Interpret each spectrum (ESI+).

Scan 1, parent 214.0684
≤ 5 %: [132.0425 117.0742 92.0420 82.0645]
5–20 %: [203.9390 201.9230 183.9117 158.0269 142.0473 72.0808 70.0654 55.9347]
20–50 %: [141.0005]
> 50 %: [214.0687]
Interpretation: Ion formula C7H13NNaO5+; adduct and structure open. Another ion of the same compound would help confirm this. Elutes at 337 s.

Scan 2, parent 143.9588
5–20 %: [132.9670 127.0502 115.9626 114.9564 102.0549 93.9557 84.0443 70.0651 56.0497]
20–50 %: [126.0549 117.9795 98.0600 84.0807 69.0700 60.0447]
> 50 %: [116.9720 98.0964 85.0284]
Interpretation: Reads as inorganic or metal-containing ion. Elutes at 327 s.

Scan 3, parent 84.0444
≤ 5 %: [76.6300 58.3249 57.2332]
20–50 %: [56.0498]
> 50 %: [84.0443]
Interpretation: C4H6NO+; most likely C4H5NO as [M+H]+. No structure assigned. This scan alone may not settle the call. Elutes at 332 s.
Fragment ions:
56.0498: C3H6N+ loss of CO
84.0443: C4H6NO+ (precursor)

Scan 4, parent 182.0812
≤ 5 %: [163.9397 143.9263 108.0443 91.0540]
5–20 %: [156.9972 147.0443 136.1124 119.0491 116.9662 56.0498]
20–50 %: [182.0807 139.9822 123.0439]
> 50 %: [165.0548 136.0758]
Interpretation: Losses from the precursor: NH3 to 165.0548, H2O + NH3 to 147.0443, CH2O2 to 136.0758. Fragments with one fitting formula: 136.0758 C8H10NO+, 123.0439 C7H7O2+, 56.0498 C3H6N+. Possible markers: 136.0758 (tyrosine immonium). Elutes at 314 s.

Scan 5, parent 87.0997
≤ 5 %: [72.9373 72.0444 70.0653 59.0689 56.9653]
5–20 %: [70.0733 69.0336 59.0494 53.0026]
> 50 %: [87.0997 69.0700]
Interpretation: Ion formula probably C5H12N+. The selected precursor is its M+1 isotope peak. Elutes at 329 s.

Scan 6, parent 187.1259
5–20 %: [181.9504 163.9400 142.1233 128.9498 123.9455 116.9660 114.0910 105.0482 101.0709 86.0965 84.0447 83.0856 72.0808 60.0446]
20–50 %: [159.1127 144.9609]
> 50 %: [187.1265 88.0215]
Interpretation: Tentatively 3-cyclohexyl-1,1-dimethylthiourea, CN(C)C(=S)NC1CCCCC1 (C9H18N2S, [M+H]+). This scan alone may not settle the call. Elutes at 318 s.
Possible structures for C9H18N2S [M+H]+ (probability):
0.69 3-cyclohexyl-1,1-dimethylthiourea, CN(C)C(=S)NC1CCCCC1
0.31 something else
Fragment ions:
72.0808: C4H10N+
83.0856: C6H11+
86.0965: C5H12N+
88.0215: C3H6NS+ loss of C6H13N
105.0482: C3H9N2S+ loss of C6H10
187.1265: C9H19N2S+ (precursor)

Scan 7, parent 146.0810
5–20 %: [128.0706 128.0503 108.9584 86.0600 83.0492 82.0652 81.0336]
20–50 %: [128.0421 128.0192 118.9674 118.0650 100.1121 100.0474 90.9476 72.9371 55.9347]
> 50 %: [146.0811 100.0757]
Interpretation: C6H12NO3+; most likely C6H11NO3 as [M+H]+. No structure assigned. Elutes at 315 s.

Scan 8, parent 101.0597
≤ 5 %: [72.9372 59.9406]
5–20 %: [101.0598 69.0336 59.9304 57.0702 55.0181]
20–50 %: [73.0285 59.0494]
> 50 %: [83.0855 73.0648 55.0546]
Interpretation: C5H9O2+; most likely C5H8O2 as [M+H]+. No structure assigned. Elutes at 329 s.
Possible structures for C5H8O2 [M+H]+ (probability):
0.26 Methyl methacrylate, C=C(C)C(=O)OC
0.05 Tiglic acid, CC=C(C)C(=O)O
0.69 something else
Fragment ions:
55.0181: C3H3O+ loss of C2H6O
55.0546: C4H7+ loss of CH2O2
57.0702: C4H9+ loss of CO2
59.0494: C3H7O+ loss of C2H2O
69.0336: C4H5O+ loss of CH4O
73.0285: C3H5O2+ loss of C2H4
73.0648: C4H9O+ loss of CO
101.0598: C5H9O2+ (precursor)

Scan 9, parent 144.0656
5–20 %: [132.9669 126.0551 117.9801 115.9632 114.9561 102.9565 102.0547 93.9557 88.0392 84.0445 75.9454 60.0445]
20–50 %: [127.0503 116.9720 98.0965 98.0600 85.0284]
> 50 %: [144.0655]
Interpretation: Ion formula C6H10NO3+; adduct and structure open. Elutes at 322 s.

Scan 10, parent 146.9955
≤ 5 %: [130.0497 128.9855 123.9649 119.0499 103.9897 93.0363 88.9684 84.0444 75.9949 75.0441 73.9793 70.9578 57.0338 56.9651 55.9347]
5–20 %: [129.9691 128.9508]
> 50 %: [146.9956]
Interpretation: [M+H]+ of C4H3ClN2O2; a weak lead is 5-Chloro-uracil, O=c1[nH]cc(Cl)c(=O)[nH]1 or something close to it. Elutes at 328 s.
Possible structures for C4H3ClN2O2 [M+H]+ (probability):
0.39 5-Chloro-uracil, O=c1[nH]cc(Cl)c(=O)[nH]1
0.61 something else
Fragment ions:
73.9793: C2HClN+ loss of C2H3NO2
75.9949: C2H3ClN+ loss of C2HNO2
103.9897: C3H3ClNO+ loss of HNCO
128.9855: C4H2ClN2O+ loss of H2O
129.9691: C4HClNO2+ loss of NH3
146.9956: C4H4ClN2O2+ (precursor)

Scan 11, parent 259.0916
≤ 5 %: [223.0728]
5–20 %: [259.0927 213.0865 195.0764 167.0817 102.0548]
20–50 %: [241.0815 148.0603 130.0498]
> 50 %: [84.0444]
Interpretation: [M+H-H2O]+ of C10H16N2O7; a weak lead is Glu-glu, NC(CCC(=O)O)C(=O)NC(CCC(=O)O)C(=O)O or something close to it. Class: Carboxylic acids and derivatives. Elutes at 325 s.
Possible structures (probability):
0.54 Glu-glu, NC(CCC(=O)O)C(=O)NC(CCC(=O)O)C(=O)O as [M+H-H2O]+
0.17 PyroGlu-Glu, O=C(O)CCC(NC(=O)C1CCC(=O)N1)C(=O)O as [M+H]+
0.08 .gamma.-Glutamyl-L-glutamic Acid, NC(CCC(=O)NC(CCC(=O)O)C(=O)O)C(=O)O as [M+H-H2O]+
0.21 something else
Fragment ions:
84.0444: C4H6NO+
102.0548: C4H8NO2+
130.0498: C5H8NO3+
148.0603: C5H10NO4+
167.0817: C8H11N2O2+ loss of C2H4O4
195.0764: C9H11N2O3+ loss of CH2O2 + H2O
213.0865: C9H13N2O4+ loss of CH2O2
241.0815: C10H13N2O5+ loss of H2O
259.0927: C10H15N2O6+ (precursor)

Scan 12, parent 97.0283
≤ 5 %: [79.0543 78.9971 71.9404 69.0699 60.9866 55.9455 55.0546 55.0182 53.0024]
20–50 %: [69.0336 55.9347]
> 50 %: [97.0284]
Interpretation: Ion formula probably C5H5O2+. Elutes at 335 s.

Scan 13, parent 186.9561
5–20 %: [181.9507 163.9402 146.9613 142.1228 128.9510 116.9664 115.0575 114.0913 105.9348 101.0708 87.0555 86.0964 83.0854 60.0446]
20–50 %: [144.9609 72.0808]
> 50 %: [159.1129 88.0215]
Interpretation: Reads as inorganic or metal-containing ion. This scan alone may not settle the call. Elutes at 330 s.

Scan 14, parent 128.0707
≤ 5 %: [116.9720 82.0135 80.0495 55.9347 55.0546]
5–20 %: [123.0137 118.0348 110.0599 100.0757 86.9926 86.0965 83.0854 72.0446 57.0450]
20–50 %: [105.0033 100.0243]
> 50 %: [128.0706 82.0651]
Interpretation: Ion formula probably C6H10NO2+. Elutes at 315 s.

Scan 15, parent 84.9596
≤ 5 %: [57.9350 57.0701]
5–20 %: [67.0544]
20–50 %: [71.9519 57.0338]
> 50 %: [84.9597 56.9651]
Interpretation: Reads as inorganic or metal-containing ion. Elutes at 326 s.

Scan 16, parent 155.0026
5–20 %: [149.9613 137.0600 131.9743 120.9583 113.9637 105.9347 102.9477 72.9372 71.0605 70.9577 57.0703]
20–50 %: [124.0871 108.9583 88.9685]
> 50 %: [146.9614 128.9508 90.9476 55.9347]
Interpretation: Reads as inorganic or metal-containing ion. Elutes at 319 s.

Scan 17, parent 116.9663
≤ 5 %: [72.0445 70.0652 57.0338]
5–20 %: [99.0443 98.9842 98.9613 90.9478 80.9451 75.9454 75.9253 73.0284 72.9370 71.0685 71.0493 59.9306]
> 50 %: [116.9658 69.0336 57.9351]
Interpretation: Reads as inorganic or metal-containing ion. Elutes at 336 s.

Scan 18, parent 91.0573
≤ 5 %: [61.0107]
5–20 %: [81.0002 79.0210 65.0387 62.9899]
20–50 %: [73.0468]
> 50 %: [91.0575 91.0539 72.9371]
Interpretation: Losses from the precursor: H2O to 73.0468. Elutes at 312 s.

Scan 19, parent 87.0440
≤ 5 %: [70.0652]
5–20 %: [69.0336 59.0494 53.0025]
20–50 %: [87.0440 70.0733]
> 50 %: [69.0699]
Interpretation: C4H7O2+; most likely C4H6O2 as [M+H]+. No structure assigned. Elutes at 322 s.

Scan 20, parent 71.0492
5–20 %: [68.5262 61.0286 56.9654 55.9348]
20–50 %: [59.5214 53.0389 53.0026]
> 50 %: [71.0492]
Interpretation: Ion formula probably C4H7O+. Elutes at 313 s.

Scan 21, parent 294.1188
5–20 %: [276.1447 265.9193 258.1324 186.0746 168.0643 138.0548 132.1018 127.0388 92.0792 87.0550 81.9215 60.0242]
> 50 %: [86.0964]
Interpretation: Ion formula probably C11H20NO8+. The call may need more than this one scan. Elutes at 336 s.
Possible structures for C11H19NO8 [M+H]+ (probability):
0.24 N-Acetylmuramic Acid, CC(=O)NC1C(O)OC(CO)C(O)C1OC(C)C(=O)O
0.76 something else
Fragment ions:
86.0964: C5H12N+
127.0388: C6H7O3+
132.1018: C6H14NO2+
138.0548: C7H8NO2+

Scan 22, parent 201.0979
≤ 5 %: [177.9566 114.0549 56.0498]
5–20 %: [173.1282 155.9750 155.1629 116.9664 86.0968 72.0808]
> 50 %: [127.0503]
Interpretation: Fragments with one fitting formula: 127.0503 C5H7N2O2+, 72.0808 C4H10N+. Elutes at 317 s.

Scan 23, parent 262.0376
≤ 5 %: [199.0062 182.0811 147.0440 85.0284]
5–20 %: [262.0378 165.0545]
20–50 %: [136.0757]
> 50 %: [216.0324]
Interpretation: [M+H]+ of C9H11NO6S, probably tyrosine O-sulfate, NC(Cc1ccc(OS(=O)(=O)O)cc1)C(=O)O. Class: Carboxylic acids and derivatives. Elutes at 322 s.
Possible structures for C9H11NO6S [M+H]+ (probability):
0.75 tyrosine O-sulfate, NC(Cc1ccc(OS(=O)(=O)O)cc1)C(=O)O
0.25 something else
Fragment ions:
85.0284: C4H5O2+
136.0757: C8H10NO+ tyrosine immonium
165.0545: C9H9O3+ loss of H3NO3S
182.0811: C9H12NO3+ loss of SO3
216.0324: C8H10NO4S+ loss of CH2O2
262.0378: C9H12NO6S+ (precursor)

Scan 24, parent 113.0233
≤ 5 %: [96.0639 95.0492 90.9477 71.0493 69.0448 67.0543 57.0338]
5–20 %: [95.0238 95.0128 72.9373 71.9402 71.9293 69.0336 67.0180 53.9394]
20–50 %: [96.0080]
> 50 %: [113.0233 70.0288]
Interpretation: C5H5O3+; most likely C5H4O3 as [M+H]+. No structure assigned. Elutes at 329 s.

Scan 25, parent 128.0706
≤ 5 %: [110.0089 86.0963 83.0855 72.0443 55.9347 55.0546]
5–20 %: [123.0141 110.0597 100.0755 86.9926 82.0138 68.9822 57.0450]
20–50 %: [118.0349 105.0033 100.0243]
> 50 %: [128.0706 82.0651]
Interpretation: Ion formula probably C6H10NO2+. Elutes at 337 s.

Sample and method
Species: Homo sapiens
Sample metadata: method: LC-MS/MS positive, data-dependent MS2 setting IE1; material: vaginal fluid
Title: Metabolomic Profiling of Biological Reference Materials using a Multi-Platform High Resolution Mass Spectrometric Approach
Tags: Metabolomics, Biofluid
